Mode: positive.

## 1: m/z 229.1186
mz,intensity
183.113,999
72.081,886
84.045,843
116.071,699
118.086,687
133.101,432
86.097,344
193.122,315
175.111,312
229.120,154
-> Likely formula C10H16N2O4 ([M+H]+, ion C10H17N2O4+). This scan alone may not settle the call. Elutes at 0.9 min.
Fragment ions: m/z 72.081 C4H10N+; m/z 84.045 C4H6NO+; m/z 86.097 C5H12N+; m/z 116.071 C5H10NO2+; m/z 118.086 C5H12NO2+; m/z 183.113 C9H15N2O2+ (loss of CH2O2); m/z 229.120 C10H17N2O4+ (precursor)

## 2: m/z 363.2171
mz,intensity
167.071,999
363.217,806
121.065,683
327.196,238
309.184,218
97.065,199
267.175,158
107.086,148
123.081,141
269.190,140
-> [M+H]+ of C21H30O5; a weak lead is Hydrocortisone, CC12CCC(=O)C=C1CCC1C2C(O)CC2(C)C1CCC2(O)C(=O)CO or something close to it. Elutes at 3.4 min.
Fragment ions: m/z 97.065 C6H9O+; m/z 107.086 C8H11+; m/z 121.065 C8H9O+; m/z 123.081 C8H11O+; m/z 167.071 C9H11O3+; m/z 267.175 C19H23O+ (loss of C2H8O4); m/z 269.190 C19H25O+ (loss of C2H6O4); m/z 327.196 C21H27O3+ (loss of 2 H2O); m/z 363.217 C21H31O5+ (precursor)
Chance of each structure for C21H30O5 [M+H]+: Hydrocortisone, CC12CCC(=O)C=C1CCC1C2C(O)CC2(C)C1CCC2(O)C(=O)CO: 0.12; CC12CCC(=O)C=C1CCC1(O)C2CCC2(C)C1CCC2(O)C(=O)CO: 0.04; 18-hydroxycorticosterone, CC12CCC(=O)C=C1CCC1C2C(O)CC2(CO)C(C(=O)CO)CCC12: 0.03; not listed: 0.81

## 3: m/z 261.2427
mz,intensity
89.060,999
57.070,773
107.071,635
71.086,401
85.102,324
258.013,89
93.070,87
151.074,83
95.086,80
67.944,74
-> [M+H]+ of C15H32O3; a weak lead is 2-(2-undecoxyethoxy)ethanol, CCCCCCCCCCCOCCOCCO or something close to it. Elutes at 4.8 min.
Fragment ions: m/z 57.070 C4H9+; m/z 71.086 C5H11+; m/z 85.102 C6H13+; m/z 93.070 C7H9+; m/z 95.086 C7H11+; m/z 107.071 C4H11O3+
Chance of each structure for C15H32O3 [M+H]+: 2-(2-undecoxyethoxy)ethanol, CCCCCCCCCCCOCCOCCO: 0.43; not listed: 0.57

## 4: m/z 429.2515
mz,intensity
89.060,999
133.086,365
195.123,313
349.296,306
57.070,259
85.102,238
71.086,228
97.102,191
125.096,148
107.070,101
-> Best ion formula, uncertain: C19H41O8S+. Elutes at 4.9 min.
Fragment ions: m/z 57.070 C4H9+; m/z 71.086 C5H11+; m/z 85.102 C6H13+; m/z 89.060 C4H9O2+; m/z 97.102 C7H13+; m/z 107.070 C4H11O3+; m/z 125.096 C8H13O+; m/z 133.086 C6H13O3+; m/z 195.123 C8H19O5+; m/z 349.296 C19H41O5+ (loss of SO3)
Chance of each structure for C19H40O8S [M+H]+: CCCCCCCCCCCOCCOCCOCCOCCOS(=O)(=O)O: 0.38; not listed: 0.62

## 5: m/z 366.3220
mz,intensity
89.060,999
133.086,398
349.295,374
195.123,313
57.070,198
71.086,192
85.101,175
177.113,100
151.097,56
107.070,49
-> [M+NH4]+ of C19H40O5; a weak lead is 2-[2-[2-(2-undecoxyethoxy)ethoxy]ethoxy]ethanol, CCCCCCCCCCCOCCOCCOCCOCCO or something close to it. Elutes at 4.9 min.
Fragment ions: m/z 57.070 C4H9+; m/z 71.086 C5H11+; m/z 85.101 C6H13+; m/z 107.070 C4H11O3+; m/z 151.097 C6H15O4+; m/z 195.123 C8H19O5+; m/z 349.295 C19H41O5+ (loss of NH3)
Chance of each structure for C19H40O5 [M+NH4]+: 2-[2-[2-(2-undecoxyethoxy)ethoxy]ethoxy]ethanol, CCCCCCCCCCCOCCOCCOCCOCCO: 0.31; 2-[2-[2-[2-(9-methyldecoxy)ethoxy]ethoxy]ethoxy]ethanol, CC(C)CCCCCCCCOCCOCCOCCOCCO: 0.04; not listed: 0.65

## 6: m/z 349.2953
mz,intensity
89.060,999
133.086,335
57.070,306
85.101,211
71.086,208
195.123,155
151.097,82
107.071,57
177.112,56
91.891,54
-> [M+H]+ of C19H40O5; a weak lead is 2-[2-[2-(2-undecoxyethoxy)ethoxy]ethoxy]ethanol, CCCCCCCCCCCOCCOCCOCCOCCO or something close to it. Elutes at 4.9 min.
Fragment ions: m/z 57.070 C4H9+; m/z 71.086 C5H11+; m/z 85.101 C6H13+; m/z 107.071 C4H11O3+; m/z 151.097 C6H15O4+; m/z 195.123 C8H19O5+
Chance of each structure for C19H40O5 [M+H]+: 2-[2-[2-(2-undecoxyethoxy)ethoxy]ethoxy]ethanol, CCCCCCCCCCCOCCOCCOCCOCCO: 0.42; not listed: 0.58

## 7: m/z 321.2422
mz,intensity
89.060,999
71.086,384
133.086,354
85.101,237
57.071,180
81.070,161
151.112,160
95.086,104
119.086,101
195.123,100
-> By mass alone: 151.112 C10H15O+, 133.086 C6H13O3+, 119.086 C9H11+, 95.086 C7H11+, 89.060 C4H9O2+, 85.101 C6H13+, 81.070 C6H9+, 71.086 C5H11+. Elutes at 5.0 min.

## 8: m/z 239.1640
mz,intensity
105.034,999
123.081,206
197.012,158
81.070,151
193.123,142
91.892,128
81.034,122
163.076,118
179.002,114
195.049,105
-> Likely formula C14H22O3 ([M+H]+, ion C14H23O3+). Elutes at 5.0 min.
Fragment ions: m/z 81.034 C5H5O+; m/z 81.070 C6H9+; m/z 105.034 C7H5O+; m/z 123.081 C8H11O+; m/z 193.123 C12H17O2+ (loss of C2H6O)
Chance of each structure for C14H22O3 [M+H]+: CCOC(=O)CCCCCCCc1ccco1 (in silico): 0.13; not listed: 0.87

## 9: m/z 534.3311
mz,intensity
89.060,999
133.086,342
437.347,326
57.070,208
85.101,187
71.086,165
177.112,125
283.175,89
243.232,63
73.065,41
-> Likely formula C23H48O10S ([M+NH4]+, ion C23H52NO10S+). Class: Organic sulfuric acids and derivatives. Elutes at 5.0 min.
Fragment ions: m/z 57.070 C4H9+; m/z 71.086 C5H11+; m/z 73.065 C4H9O+; m/z 85.101 C6H13+; m/z 89.060 C4H9O2+; m/z 133.086 C6H13O3+; m/z 177.112 C8H17O4+; m/z 243.232 C15H31O2+; m/z 283.175 C12H27O7+; m/z 437.347 C23H49O7+ (loss of H3NO3S)
Chance of each structure for C23H48O10S [M+NH4]+: CCCCCCCCCCCOCCOCCOCCOCCOCCOCCOS(=O)(=O)O (in silico): 0.19; not listed: 0.81

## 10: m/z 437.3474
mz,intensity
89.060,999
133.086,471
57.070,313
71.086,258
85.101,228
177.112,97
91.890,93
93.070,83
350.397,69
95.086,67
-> [M+H]+ of C23H48O7; a weak lead is CCCCCCCCCCCOCCOCCOCCOCCOCCOCCO or something close to it. Elutes at 5.0 min.
Fragment ions: m/z 57.070 C4H9+; m/z 71.086 C5H11+; m/z 85.101 C6H13+; m/z 89.060 C4H9O2+; m/z 93.070 C7H9+; m/z 95.086 C7H11+; m/z 133.086 C6H13O3+; m/z 177.112 C8H17O4+
Chance of each structure for C23H48O7 [M+H]+: CCCCCCCCCCCOCCOCCOCCOCCOCCOCCO: 0.35; not listed: 0.65

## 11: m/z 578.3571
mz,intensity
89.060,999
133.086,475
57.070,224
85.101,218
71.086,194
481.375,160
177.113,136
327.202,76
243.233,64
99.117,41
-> [M+NH4]+ of C25H52O11S; a weak lead is CCCCCCCCCCCOCCOCCOCCOCCOCCOCCOCCOS(=O)(=O)O or something close to it. Elutes at 5.0 min.
Fragment ions: m/z 57.070 C4H9+; m/z 71.086 C5H11+; m/z 85.101 C6H13+; m/z 89.060 C4H9O2+; m/z 99.117 C7H15+; m/z 133.086 C6H13O3+; m/z 177.113 C8H17O4+; m/z 243.233 C15H31O2+; m/z 327.202 C14H31O8+; m/z 481.375 C25H53O8+ (loss of H3NO3S)
Chance of each structure for C25H52O11S [M+NH4]+: CCCCCCCCCCCOCCOCCOCCOCCOCCOCCOCCOS(=O)(=O)O: 0.50; not listed: 0.50

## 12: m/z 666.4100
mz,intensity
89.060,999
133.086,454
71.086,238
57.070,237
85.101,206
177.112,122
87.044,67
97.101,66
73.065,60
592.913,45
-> By mass alone: 133.086 C6H13O3+, 97.101 C7H13+, 89.060 C4H9O2+, 87.044 C4H7O2+, 85.101 C6H13+, 73.065 C4H9O+, 71.086 C5H11+, 57.070 C4H9+. Elutes at 5.0 min.

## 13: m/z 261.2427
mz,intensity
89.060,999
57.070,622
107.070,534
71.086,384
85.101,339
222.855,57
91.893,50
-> [M+H]+ of C15H32O3; a weak lead is 2-(2-undecoxyethoxy)ethanol, CCCCCCCCCCCOCCOCCO or something close to it. Elutes at 5.7 min.
Fragment ions: m/z 57.070 C4H9+; m/z 71.086 C5H11+; m/z 85.101 C6H13+; m/z 107.070 C4H11O3+
Chance of each structure for C15H32O3 [M+H]+: 2-(2-undecoxyethoxy)ethanol, CCCCCCCCCCCOCCOCCO: 0.43; not listed: 0.57

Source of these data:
Species: Homo sapiens
Acquired on: Q Exactive
Sample: material: skin swab
Study: Pharm vs Control Skin study
Repository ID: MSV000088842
